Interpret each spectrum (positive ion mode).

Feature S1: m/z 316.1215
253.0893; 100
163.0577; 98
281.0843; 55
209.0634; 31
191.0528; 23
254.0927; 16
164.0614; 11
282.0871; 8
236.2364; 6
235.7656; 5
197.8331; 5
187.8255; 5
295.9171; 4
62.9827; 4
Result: Neutral losses: H2O + NH3 to 281.0843. Ranked ion formulas (unconfirmed): C14H22NO5S+, score 0.45. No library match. Elutes at 3.4 min.

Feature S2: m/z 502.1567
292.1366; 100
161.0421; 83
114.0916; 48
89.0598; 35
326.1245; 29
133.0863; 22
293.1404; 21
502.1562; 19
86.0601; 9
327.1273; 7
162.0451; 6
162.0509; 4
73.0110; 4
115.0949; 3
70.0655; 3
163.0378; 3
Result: Neutral losses: C6H8O6 to 326.1245. By mass alone: 133.0863 C6H13O3+, 114.0916 C6H12NO+, 89.0598 C4H9O2+, 86.0601 C4H8NO+. Commonly read as 133.0863 (polyethylene glycol unit), 89.0598 (polyethylene glycol unit), though other structures fit. Formula: undetermined. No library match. Elutes at 2.6 min.

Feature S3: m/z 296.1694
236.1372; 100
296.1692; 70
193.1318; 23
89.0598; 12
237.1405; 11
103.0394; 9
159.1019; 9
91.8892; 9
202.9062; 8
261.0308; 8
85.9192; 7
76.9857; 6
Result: By mass alone: 159.1019 C8H15O3+, 103.0394 C4H7O3+, 89.0598 C4H9O2+. Formula: undetermined. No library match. Elutes at 1.9 min.

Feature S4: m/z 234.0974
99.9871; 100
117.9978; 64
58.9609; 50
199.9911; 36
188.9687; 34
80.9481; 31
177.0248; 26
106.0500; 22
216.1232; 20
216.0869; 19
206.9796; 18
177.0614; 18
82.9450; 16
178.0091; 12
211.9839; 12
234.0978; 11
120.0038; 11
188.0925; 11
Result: Neutral losses: H2O to 216.0869, CH2O2 to 188.0925. Peaks explained: 216.0869 C9H14NO5+, 188.0925 C8H14NO4+, 106.0500 C3H8NO3+. Tentative composition C9H16NO6+. Some main peaks are unassigned, so the spectrum may be mixed. Elutes at 0.3 min.

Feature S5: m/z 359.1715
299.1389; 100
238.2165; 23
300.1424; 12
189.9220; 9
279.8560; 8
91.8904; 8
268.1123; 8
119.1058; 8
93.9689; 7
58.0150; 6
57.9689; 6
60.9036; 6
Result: Tentative composition C18H23N4O4+. Elutes at 3.6 min.

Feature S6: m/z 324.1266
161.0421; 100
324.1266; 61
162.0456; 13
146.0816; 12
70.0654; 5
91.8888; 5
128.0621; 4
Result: Main product ions: 161.0421 C10H9S+, 146.0816 C6H12NO3+, 70.0654 C4H8N+. Likely formula C16H21NO4S ([M+H]+, ion C16H22NO4S+). Elutes at 3.2 min.

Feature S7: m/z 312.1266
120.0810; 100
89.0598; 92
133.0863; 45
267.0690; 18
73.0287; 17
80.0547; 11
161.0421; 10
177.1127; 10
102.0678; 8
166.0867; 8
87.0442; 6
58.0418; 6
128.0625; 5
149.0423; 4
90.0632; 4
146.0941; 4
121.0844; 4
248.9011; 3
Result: Neutral losses: C2H7N to 267.0690. Fragments: 267.0690 C13H15O4S+, 166.0867 C9H12NO2+, 161.0421 C10H9S+, 120.0810 C8H10N+, 87.0442 C4H7O2+, 73.0287 C3H5O2+. Tentative composition C15H22NO4S+. Elutes at 2.7 min.

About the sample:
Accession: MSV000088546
